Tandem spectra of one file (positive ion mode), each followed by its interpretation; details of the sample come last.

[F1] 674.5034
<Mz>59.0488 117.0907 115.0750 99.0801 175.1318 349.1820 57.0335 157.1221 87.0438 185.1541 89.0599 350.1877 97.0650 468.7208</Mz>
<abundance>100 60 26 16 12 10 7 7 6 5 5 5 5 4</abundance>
<assignment>"C3H7O+" "C6H13O2+" "C6H11O2+" "C6H11O+" "C9H19O3+" "" "C3H5O+" "C9H17O2+" "C4H7O2+" "C11H21O2+" "C4H9O2+ (*COC(C)CO)" "" "C6H9O+" ""</assignment>
Best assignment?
Likely PPG (11), CC(O)COC(C)COC(C)COC(C)COC(C)COC(C)COC(C)COC(C)COC(C)COC(C)COC(C)CO (C33H68O12, [M+NH4]+). Estimated probability 0.90. RT = 17.0 min.
Ranked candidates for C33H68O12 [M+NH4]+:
  PPG (11), CC(O)COC(C)COC(C)COC(C)COC(C)COC(C)COC(C)COC(C)COC(C)COC(C)COC(C)CO 0.90
  not listed 0.10

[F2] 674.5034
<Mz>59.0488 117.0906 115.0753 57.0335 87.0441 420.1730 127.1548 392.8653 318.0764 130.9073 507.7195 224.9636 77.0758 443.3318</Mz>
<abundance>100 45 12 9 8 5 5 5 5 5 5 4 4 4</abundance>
<assignment>"C3H7O+" "C6H13O2+" "C6H11O2+" "C3H5O+" "C4H7O2+" "" "" "" "" "" "" "" "" ""</assignment>
Identity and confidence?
Likely PPG (11), CC(O)COC(C)COC(C)COC(C)COC(C)COC(C)COC(C)COC(C)COC(C)COC(C)COC(C)CO (C33H68O12, [M+NH4]+). Likely class: Organooxygen compounds. Estimated probability 0.89. RT = 16.8 min.
Ranked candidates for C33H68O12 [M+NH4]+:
  PPG (11), CC(O)COC(C)COC(C)COC(C)COC(C)COC(C)COC(C)COC(C)COC(C)COC(C)COC(C)CO 0.89
  not listed 0.11

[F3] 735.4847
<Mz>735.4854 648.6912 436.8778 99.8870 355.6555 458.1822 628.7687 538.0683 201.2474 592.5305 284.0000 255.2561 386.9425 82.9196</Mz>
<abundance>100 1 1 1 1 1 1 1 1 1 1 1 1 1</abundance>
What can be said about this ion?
Ion formula probably C36H72NaO13+. This ion alone may not settle the call. RT = 18.0 min

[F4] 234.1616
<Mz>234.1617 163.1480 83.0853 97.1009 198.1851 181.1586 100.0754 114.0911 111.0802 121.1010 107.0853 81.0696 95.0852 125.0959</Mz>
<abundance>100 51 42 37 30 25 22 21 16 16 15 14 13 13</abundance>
<assignment>"C12H25ClNO+ (precursor)" "" "C6H11+ loss of C6H14ClNO" "C7H13+ loss of C5H12ClNO" "C12H24NO+ loss of HCl" "" "C5H10NO+ loss of C7H15Cl" "C6H12NO+ loss of C6H13Cl" "C7H11O+ loss of C5H14ClN" "C9H13+ loss of C3H12ClNO" "C8H11+ loss of C4H14ClNO" "C6H9+ loss of C6H16ClNO" "C7H11+ loss of C5H14ClNO" "C8H13O+ loss of C4H12ClN"</assignment>
What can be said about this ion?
Ion formula probably C12H25ClNO+. Estimated probability 0.79. RT = 16.7 min

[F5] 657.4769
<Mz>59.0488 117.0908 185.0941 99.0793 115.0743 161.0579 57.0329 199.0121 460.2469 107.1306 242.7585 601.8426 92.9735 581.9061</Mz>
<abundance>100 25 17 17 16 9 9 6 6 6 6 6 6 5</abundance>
<assignment>"C3H7O+" "C6H13O2+" "" "C6H11O+" "C6H11O2+" "" "C3H5O+" "" "" "" "" "" "" ""</assignment>
What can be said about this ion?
Likely PPG (11), CC(O)COC(C)COC(C)COC(C)COC(C)COC(C)COC(C)COC(C)COC(C)COC(C)COC(C)CO (C33H68O12, [M+H]+). Likely class: Organooxygen compounds. This scan alone may not settle the call. Estimated probability 0.81. RT = 16.9 min.
Ranked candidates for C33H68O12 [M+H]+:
  PPG (11), CC(O)COC(C)COC(C)COC(C)COC(C)COC(C)COC(C)COC(C)COC(C)COC(C)COC(C)CO 0.81
  not listed 0.19

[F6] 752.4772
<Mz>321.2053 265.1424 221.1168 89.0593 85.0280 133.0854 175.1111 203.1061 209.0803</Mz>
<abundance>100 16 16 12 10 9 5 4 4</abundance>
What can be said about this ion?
Ranked ion formulas (unconfirmed): C37H70NO14+, score 0.67. Top candidate: [M+NH4]+ of C37H66O14. Assuming C37H70NO14+: assigned ions: 321.2053 C19H29O4+, 265.1424 C15H21O4+, 221.1168 C13H17O3+, 175.1111 C12H15O+, 133.0854 C6H13O3+, 89.0593 C4H9O2+, 85.0280 C4H5O2+. RT = 17.0 min

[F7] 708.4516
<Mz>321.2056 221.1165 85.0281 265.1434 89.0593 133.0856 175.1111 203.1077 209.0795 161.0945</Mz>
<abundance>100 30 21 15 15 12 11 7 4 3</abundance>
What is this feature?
Small ions: 133.0856 C6H13O3+, 89.0593 C4H9O2+, 85.0281 C4H5O2+. RT = 16.4 min

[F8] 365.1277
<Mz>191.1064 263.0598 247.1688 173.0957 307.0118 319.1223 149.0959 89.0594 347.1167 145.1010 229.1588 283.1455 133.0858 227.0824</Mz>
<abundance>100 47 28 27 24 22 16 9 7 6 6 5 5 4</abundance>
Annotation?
Mass differences fit CH2O2 to 319.1223. Small ions: 149.0959 C10H13O+, 145.1010 C11H13+, 89.0594 C4H9O2+. Ranked ion formulas (unconfirmed): C17H27Cl2O4+, score 0.16. RT = 17.4 min

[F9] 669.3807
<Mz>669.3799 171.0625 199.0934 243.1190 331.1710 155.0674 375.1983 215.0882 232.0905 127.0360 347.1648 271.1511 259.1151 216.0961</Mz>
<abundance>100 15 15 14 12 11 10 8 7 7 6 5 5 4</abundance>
<assignment>"C33H58NaO12+ (precursor)" "C6H12NaO4+" "C8H16NaO4+" "C10H20NaO5+" "" "C6H12NaO3+" "C16H32NaO8+" "C8H16NaO5+" "" "C4H8NaO3+" "" "C12H24NaO5+" "C10H20NaO6+" ""</assignment>
Identity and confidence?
Ion C33H58NaO12+, likely [M+Na]+ of C33H58O12; structure open. Estimated probability 0.87. RT = 16.4 min

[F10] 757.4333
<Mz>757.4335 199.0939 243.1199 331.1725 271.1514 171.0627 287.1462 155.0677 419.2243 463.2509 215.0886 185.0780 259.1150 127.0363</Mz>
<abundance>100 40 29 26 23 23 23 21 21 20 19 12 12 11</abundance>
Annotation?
Ranked ion formulas (unconfirmed): C37H66NaO14+, score 0.10. RT = 16.5 min

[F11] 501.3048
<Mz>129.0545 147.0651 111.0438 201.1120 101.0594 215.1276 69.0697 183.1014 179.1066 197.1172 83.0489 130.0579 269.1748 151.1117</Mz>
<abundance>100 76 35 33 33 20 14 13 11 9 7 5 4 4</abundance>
<assignment>"C6H9O3+" "C6H11O4+" "C6H7O2+" "C10H17O4+" "C5H9O2+" "C11H19O4+" "C5H9+" "C10H15O3+" "C11H15O2+" "C11H17O3+" "C5H7O+" "" "C15H25O4+" ""</assignment>
Annotation?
Ion formula probably C26H45O9+. Estimated probability 0.70. RT = 16.3 min

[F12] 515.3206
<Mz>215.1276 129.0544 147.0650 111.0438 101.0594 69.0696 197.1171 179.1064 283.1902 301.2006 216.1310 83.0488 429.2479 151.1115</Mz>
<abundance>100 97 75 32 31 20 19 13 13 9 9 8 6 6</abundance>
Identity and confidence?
Ranked ion formulas (unconfirmed): C27H47O9+, score 0.84. Assuming C27H47O9+: fragments: 429.2479 C22H37O8+, 301.2006 C16H29O5+, 283.1902 C16H27O4+, 215.1276 C11H19O4+, 197.1171 C11H17O3+, 179.1064 C11H15O2+, 151.1115 C10H15O+, 147.0650 C6H11O4+, 129.0544 C6H9O3+, 111.0438 C6H7O2+, 101.0594 C5H9O2+, 83.0488 C5H7O+, 69.0696 C5H9+. RT = 17.4 min

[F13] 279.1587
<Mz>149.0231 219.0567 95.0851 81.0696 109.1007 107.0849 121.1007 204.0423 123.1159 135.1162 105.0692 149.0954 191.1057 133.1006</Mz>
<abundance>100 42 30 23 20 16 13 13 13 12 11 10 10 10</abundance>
<assignment>"C8H5O3+ loss of C8H18O" "" "C7H11+ loss of C9H12O4" "C6H9+ loss of C10H14O4" "C8H13+ loss of C8H10O4" "C8H11+ loss of C8H12O4" "C9H13+ loss of C7H10O4" "" "C9H15+ loss of C7H8O4" "C10H15+ loss of C6H8O4" "C8H9+ loss of C8H14O4" "C10H13O+ loss of C6H10O3" "C12H15O2+ loss of C4H8O2" "C10H13+ loss of C6H10O4"</assignment>
Best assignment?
Ion C16H23O4+, likely [M+H]+ of C16H22O4; structure open. Likely class: Benzene and substituted derivatives. Estimated probability 0.87. RT = 18.0 min.
Ranked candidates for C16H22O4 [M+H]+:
  Dibutyl phthalate, CCCCOC(=O)c1ccccc1C(=O)OCCCC 0.30
  Diisobutyl phthalate, CC(C)COC(=O)c1ccccc1C(=O)OCC(C)C 0.09
  Di-tert-butyl phthalate, CC(C)(C)OC(=O)c1ccccc1C(=O)OC(C)(C)C 0.05
  MEHP, CCCCC(CC)COC(=O)c1ccccc1C(=O)O 0.04
  Octyl hydrogen phthalate, CCCCCCCCOC(=O)c1ccccc1C(=O)O 0.03
  not listed 0.49

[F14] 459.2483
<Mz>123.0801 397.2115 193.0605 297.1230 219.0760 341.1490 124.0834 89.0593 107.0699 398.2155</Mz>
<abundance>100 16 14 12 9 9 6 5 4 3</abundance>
<assignment>"C8H11O+" "C23H29N2O4+ loss of C2H6O2" "C9H9N2O3+" "C17H17N2O3+ loss of C8H18O3" "C11H11N2O3+" "C19H21N2O4+ loss of C6H14O2" "" "" "C4H11O3+" ""</assignment>
What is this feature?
Ion C25H35N2O6+, likely [M+H]+ of C25H34N2O6; structure open. Estimated probability 0.90. RT = 17.5 min

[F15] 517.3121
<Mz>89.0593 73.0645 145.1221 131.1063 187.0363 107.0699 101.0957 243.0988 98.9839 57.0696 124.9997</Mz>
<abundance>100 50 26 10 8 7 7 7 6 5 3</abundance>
<assignment>"C4H9O2+" "C4H9O+" "C8H17O2+" "C7H15O2+" "C4H12O6P+" "C4H11O3+" "C6H13O+" "C8H20O6P+" "H4O4P+" "C4H9+" ""</assignment>
Identity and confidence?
Ion formula probably C23H50O10P+. Estimated probability 0.61. RT = 17.9 min

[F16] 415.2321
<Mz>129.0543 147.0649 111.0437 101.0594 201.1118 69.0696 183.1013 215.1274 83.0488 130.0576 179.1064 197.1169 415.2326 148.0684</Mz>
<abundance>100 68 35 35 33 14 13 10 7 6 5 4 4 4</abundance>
<assignment>"C6H9O3+" "C6H11O4+" "C6H7O2+" "C5H9O2+" "C10H17O4+" "C5H9+" "C10H15O3+" "C11H19O4+" "C5H7O+" "" "C11H15O2+" "C11H17O3+" "C21H35O8+ (precursor)" ""</assignment>
What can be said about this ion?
Ion C21H35O8+, likely [M+H]+ of C21H34O8; structure open. Estimated probability 0.85. RT = 17.3 min

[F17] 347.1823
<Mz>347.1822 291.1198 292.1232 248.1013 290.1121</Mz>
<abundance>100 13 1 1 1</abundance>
<assignment>"C18H28NaO5+ (precursor)" "C14H20NaO5+ loss of C4H8" "" "" ""</assignment>
Identity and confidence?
Ion formula probably C18H28NaO5+. Estimated probability 0.72. RT = 17.8 min

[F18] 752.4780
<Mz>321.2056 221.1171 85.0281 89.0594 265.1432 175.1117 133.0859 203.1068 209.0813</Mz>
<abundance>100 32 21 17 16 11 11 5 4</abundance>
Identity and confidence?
Small ions: 133.0859 C6H13O3+, 89.0594 C4H9O2+, 85.0281 C4H5O2+. RT = 16.5 min

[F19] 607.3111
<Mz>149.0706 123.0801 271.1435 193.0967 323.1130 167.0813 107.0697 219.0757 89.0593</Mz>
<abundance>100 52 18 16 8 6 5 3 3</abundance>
<assignment>"C8H9N2O+" "C8H11O+" "C16H19N2O2+" "C10H13N2O2+" "C17H15N4O3+" "C8H11N2O2+" "C4H11O3+" "" ""</assignment>
Annotation?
Ion formula probably C33H43N4O7+. Estimated probability 0.51. RT = 18.1 min

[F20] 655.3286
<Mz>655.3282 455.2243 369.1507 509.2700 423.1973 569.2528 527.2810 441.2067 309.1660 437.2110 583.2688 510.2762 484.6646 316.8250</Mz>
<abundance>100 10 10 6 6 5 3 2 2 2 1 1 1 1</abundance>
<assignment>"C31H52NaO13+ (precursor)" "C21H36NaO9+" "C16H26NaO8+" "C25H42NaO9+ loss of C6H10O4" "C20H32NaO8+" "" "C25H44NaO10+ loss of C6H8O3" "" "C15H26NaO5+" "" "" "" "" ""</assignment>
What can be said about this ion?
Ion formula probably C31H52NaO13+. Estimated probability 0.62. RT = 17.0 min

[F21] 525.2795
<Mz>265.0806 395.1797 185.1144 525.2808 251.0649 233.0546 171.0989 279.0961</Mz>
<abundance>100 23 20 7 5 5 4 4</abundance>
<assignment>"C8H19NaO6P+" "C15H33NaO8P+ loss of C7H14O2" "C8H18NaO3+" "C22H47NaO10P+ (precursor)" "C7H17NaO6P+" "C7H15NaO5P+" "" ""</assignment>
Best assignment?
Ion C22H47NaO10P+, likely [M+Na]+ of C22H47O10P; structure open. Estimated probability 0.81. RT = 16.2 min.
Ranked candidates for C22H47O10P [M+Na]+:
  CCCCOCCOCCOP(=O)(OCCOCCOCCC)OCCOCCOCCC (in silico) 0.19
  not listed 0.81

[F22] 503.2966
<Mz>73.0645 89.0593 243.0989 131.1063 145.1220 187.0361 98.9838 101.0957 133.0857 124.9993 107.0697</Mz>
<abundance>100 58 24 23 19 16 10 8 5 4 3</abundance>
<assignment>"C4H9O+" "C4H9O2+" "C8H20O6P+" "C7H15O2+" "C8H17O2+" "C4H12O6P+" "H4O4P+" "C6H13O+" "C6H13O3+" "" ""</assignment>
Which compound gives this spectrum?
Ion formula probably C22H48O10P+. Likely class: Organic phosphoric acids and derivatives. Estimated probability 0.81. RT = 16.2 min

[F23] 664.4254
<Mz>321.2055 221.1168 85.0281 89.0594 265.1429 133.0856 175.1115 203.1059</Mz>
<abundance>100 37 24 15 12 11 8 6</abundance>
<assignment>"C19H29O4+" "C13H17O3+" "C4H5O2+" "C4H9O2+" "C15H21O4+" "C6H13O3+" "C12H15O+" "C13H15O2+"</assignment>
What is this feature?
Ion C33H62NO12+, likely [M+NH4]+ of C33H58O12; structure open. This ion alone may not settle the call. Estimated probability 0.81. RT = 16.4 min

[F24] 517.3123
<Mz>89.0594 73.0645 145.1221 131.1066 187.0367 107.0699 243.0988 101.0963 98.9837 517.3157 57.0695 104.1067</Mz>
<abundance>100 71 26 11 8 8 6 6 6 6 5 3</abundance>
<assignment>"C4H9O2+" "C4H9O+" "C8H17O2+" "C7H15O2+" "C4H12O6P+" "C4H11O3+" "C8H20O6P+" "C6H13O+" "H4O4P+" "C23H50O10P+ (precursor)" "C4H9+" ""</assignment>
What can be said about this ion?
Ion formula probably C23H50O10P+. Estimated probability 0.61. RT = 18.1 min

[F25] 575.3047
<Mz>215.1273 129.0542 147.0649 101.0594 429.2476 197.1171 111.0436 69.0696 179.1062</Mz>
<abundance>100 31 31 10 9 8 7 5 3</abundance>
<assignment>"C11H19O4+" "C6H9O3+" "C6H11O4+" "C5H9O2+" "C22H37O8+ loss of C6H10O4" "C11H17O3+" "C6H7O2+" "C5H9+" ""</assignment>
Identity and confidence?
Ion C28H47O12+, likely [M+H]+ of C28H46O12; structure open. Estimated probability 0.89. RT = 16.6 min.
Ranked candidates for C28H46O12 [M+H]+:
  CC(C)(COC(=O)CCCCC(=O)O)COC(=O)CCCCC(=O)OCC(C)(C)COC(=O)CCCCC(=O)O (in silico) 0.22
  not listed 0.78

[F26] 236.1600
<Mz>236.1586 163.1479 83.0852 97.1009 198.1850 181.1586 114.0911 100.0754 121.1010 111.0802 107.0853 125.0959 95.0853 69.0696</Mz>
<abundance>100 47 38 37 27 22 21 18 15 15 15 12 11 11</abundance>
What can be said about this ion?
Small ions: 163.1479 C12H19+, 125.0959 C8H13O+, 114.0911 C6H12NO+, 111.0802 C7H11O+, 100.0754 C5H10NO+, 97.1009 C7H13+, 95.0853 C7H11+, 83.0852 C6H11+, 69.0696 C5H9+. RT = 16.8 min

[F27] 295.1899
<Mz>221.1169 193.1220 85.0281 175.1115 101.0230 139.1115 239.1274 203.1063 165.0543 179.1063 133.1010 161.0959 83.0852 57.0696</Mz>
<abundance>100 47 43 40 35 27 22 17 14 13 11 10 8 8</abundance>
<assignment>"C13H17O3+ loss of C4H10O" "C12H17O2+ loss of C5H10O2" "C4H5O2+" "C12H15O+ loss of C5H12O3" "C4H5O3+ loss of C13H22O" "C9H15O+ loss of C8H12O3" "C13H19O4+ loss of C4H8" "" "C9H9O3+ loss of C8H18O" "C11H15O2+ loss of C6H12O2" "C10H13+ loss of C7H14O4" "C11H13O+ loss of C6H14O3" "C6H11+" "C4H9+"</assignment>
Annotation?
Ion C17H27O4+, likely [M+H]+ of C17H26O4; structure open. Estimated probability 0.87. RT = 16.0 min

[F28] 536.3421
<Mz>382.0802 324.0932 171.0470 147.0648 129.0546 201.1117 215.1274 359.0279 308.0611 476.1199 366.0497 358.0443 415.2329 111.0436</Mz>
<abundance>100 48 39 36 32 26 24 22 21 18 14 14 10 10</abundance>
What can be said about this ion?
Ion C26H50NO10+, likely [M+NH4]+ of C26H46O10; structure open. Some main peaks are unassigned, so the spectrum may be mixed. RT = 16.3 min

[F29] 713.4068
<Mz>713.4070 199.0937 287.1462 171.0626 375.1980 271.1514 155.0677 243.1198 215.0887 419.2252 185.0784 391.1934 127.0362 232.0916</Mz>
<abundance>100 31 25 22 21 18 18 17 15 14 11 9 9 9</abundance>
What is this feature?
Ranked ion formulas (unconfirmed): C35H62NaO13+, score 0.12. RT = 16.4 min

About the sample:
MS platform: Q Exactive
Sample: run type: blank
Study: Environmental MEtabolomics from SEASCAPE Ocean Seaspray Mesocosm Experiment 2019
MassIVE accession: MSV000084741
